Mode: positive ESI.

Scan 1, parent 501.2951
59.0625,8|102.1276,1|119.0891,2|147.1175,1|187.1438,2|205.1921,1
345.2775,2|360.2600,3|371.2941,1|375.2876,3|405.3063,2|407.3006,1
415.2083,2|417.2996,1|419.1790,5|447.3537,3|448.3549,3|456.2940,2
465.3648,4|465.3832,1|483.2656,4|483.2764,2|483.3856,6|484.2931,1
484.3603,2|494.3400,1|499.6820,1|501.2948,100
Small ions: 147.1175 C11H15+, 102.1276 C6H16N+. Formula: undetermined. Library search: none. RT = 65 s

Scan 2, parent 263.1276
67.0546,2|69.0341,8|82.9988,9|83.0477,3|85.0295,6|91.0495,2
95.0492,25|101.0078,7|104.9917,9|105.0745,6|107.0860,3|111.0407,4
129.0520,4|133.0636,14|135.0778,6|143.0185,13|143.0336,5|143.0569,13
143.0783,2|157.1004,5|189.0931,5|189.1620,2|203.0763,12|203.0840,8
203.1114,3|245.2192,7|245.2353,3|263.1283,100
Tentative composition C15H19O4+. This spectrum alone may not be enough to confirm it. RT = 65 s

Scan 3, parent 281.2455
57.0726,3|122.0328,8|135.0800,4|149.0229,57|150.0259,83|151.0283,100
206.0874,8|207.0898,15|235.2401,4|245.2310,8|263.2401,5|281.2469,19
Tentative composition C18H33O2+. This ion alone may not settle the call. Some main peaks are unassigned, so the spectrum may be mixed. RT = 66 s

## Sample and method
Source given for the study: Homo sapiens
Study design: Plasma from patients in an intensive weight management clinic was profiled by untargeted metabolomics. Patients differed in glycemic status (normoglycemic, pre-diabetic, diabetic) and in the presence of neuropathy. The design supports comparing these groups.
Neuropathy: Neuropathy
Method: reversed-phase LC-MS QTOF positive mode
Clinical group: Diabetic
Project: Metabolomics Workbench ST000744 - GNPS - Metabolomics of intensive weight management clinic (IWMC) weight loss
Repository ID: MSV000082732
